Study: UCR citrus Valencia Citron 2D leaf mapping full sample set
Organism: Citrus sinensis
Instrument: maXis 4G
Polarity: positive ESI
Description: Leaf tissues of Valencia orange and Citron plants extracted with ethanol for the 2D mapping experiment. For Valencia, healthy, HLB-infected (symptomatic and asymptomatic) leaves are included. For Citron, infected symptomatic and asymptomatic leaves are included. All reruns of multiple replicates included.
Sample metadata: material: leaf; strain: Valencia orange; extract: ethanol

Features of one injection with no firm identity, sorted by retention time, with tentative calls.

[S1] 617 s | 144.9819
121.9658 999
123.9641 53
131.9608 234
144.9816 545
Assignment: Reads as inorganic or metal-containing ion.

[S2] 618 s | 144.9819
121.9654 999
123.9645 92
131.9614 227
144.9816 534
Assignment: Reads as inorganic or metal-containing ion.

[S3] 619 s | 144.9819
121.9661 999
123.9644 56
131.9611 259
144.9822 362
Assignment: Reads as inorganic or metal-containing ion.

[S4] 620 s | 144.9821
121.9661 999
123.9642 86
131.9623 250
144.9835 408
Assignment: Reads as inorganic or metal-containing ion.

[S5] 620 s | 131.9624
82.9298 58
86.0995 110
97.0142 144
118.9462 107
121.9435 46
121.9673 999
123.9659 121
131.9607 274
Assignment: Reads as inorganic or metal-containing ion.

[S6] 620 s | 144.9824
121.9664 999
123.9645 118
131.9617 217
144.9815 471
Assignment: Reads as inorganic or metal-containing ion.

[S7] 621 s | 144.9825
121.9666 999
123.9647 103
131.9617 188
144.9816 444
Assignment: Reads as inorganic or metal-containing ion.

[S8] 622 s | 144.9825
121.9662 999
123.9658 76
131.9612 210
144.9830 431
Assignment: Reads as inorganic or metal-containing ion.

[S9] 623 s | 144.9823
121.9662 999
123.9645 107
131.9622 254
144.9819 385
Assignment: Reads as inorganic or metal-containing ion.

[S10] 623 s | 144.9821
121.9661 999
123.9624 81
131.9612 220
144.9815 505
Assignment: Reads as inorganic or metal-containing ion.

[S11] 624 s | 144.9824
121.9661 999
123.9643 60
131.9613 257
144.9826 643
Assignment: Reads as inorganic or metal-containing ion.

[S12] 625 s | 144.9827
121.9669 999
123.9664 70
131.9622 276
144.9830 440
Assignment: Ion formula probably C5H2N2NaS+. A better scan would help confirm this. Some main peaks are unassigned, so the spectrum may be mixed.

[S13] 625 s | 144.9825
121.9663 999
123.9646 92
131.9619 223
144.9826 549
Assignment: Reads as inorganic or metal-containing ion.

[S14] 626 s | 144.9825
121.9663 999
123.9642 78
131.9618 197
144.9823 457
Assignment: Reads as inorganic or metal-containing ion.

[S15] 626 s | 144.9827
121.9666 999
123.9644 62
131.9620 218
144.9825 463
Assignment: Ion formula probably C5H2N2NaS+. A better scan would help confirm this. Some main peaks are unassigned, so the spectrum may be mixed.

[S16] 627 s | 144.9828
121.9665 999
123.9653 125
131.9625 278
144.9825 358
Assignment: Ion formula probably C5H2N2NaS+. A better scan would help confirm this. Some main peaks are unassigned, so the spectrum may be mixed.

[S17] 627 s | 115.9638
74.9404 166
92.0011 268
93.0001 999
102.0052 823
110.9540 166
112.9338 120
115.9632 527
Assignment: Reads as inorganic or metal-containing ion. A better scan would help confirm this.

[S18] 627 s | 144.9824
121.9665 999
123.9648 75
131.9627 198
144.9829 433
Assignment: Reads as inorganic or metal-containing ion.

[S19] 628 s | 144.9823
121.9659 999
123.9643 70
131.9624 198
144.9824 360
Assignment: Reads as inorganic or metal-containing ion.

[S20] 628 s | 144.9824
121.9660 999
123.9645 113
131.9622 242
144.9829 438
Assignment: Reads as inorganic or metal-containing ion.

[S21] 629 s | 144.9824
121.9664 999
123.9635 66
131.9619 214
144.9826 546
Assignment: Reads as inorganic or metal-containing ion.

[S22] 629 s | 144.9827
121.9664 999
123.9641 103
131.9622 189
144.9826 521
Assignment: Ion formula probably C5H2N2NaS+. A better scan would help confirm this. Some main peaks are unassigned, so the spectrum may be mixed.
